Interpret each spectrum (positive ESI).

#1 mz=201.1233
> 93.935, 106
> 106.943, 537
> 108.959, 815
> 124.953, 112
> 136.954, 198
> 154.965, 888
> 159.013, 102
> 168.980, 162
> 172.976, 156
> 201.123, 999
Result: Reads as inorganic or metal-containing ion. It comes off at 859 s.

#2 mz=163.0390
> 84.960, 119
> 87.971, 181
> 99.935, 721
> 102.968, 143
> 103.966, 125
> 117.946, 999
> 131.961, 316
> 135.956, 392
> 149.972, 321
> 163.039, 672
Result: Reads as inorganic or metal-containing ion. It comes off at 860 s.

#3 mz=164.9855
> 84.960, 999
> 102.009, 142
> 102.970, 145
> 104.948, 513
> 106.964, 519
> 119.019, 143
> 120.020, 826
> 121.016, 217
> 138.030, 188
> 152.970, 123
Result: Reads as inorganic or metal-containing ion. It comes off at 860 s.

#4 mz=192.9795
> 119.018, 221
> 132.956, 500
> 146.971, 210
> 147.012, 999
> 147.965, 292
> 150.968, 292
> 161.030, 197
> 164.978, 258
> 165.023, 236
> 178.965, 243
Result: Reads as inorganic or metal-containing ion. It comes off at 860 s.

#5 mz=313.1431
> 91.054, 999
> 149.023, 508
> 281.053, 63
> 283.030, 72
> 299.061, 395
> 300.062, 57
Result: Main product ions: 149.023 C8H5O3+, 91.054 C7H7+. Likely Benzyl butyl phthalate, CCCCOC(=O)c1ccccc1C(=O)OCc1ccccc1 or a close isomer (C19H20O4, [M+H]+). Class: Benzene and substituted derivatives. It comes off at 861 s.
Possible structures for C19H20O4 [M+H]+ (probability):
Benzyl butyl phthalate, CCCCOC(=O)c1ccccc1C(=O)OCc1ccccc1 (0.90)
something else (0.10)

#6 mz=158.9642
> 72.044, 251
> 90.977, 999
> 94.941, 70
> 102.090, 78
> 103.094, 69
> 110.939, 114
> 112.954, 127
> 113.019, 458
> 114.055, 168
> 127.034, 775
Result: Unassigned. It comes off at 862 s.

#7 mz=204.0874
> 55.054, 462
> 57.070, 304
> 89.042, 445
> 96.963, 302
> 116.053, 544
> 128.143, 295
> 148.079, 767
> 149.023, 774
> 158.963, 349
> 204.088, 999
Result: Ion formula C9H18NS2+; adduct and structure open. Another ion of the same compound would help confirm this. It comes off at 863 s.

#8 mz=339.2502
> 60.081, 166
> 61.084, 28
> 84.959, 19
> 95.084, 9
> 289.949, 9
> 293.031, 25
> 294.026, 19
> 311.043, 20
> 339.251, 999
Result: Best ion formula, uncertain: C18H36NaO4+. Another ion of the same compound would help confirm this. It comes off at 863 s.

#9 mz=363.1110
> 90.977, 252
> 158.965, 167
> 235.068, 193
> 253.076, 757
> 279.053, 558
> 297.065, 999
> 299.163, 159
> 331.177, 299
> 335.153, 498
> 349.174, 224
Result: Reads as metal adduct ion. It comes off at 863 s.

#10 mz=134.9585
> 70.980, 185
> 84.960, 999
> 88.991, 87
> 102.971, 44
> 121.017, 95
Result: Reads as inorganic or metal-containing ion. It comes off at 863 s.

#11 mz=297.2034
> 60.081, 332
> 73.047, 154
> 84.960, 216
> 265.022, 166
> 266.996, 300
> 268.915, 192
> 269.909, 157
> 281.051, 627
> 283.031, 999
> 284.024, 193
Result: No confident match or formula. It comes off at 864 s.

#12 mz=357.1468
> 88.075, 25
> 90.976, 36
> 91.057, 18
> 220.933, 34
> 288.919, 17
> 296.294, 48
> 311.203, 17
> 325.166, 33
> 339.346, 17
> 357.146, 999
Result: No confident match or formula. It comes off at 865 s.

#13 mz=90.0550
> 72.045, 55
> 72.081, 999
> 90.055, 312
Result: Ion formula C3H8NO2+; adduct and structure open. It comes off at 865 s.

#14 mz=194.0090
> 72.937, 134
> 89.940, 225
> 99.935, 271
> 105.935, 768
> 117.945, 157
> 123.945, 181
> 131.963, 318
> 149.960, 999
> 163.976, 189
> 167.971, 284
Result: Reads as inorganic or metal-containing ion. It comes off at 865 s.

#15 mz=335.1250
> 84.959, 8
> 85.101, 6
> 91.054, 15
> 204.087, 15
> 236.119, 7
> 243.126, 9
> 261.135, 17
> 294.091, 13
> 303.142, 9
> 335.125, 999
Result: Ion formula C19H20NaO4+; adduct and structure open. Another ion of the same compound would help confirm this. It comes off at 865 s.

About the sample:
Species: Mus musculus
MS platform: Q Exactive HF
This injection: material: pancreatic islets
Title: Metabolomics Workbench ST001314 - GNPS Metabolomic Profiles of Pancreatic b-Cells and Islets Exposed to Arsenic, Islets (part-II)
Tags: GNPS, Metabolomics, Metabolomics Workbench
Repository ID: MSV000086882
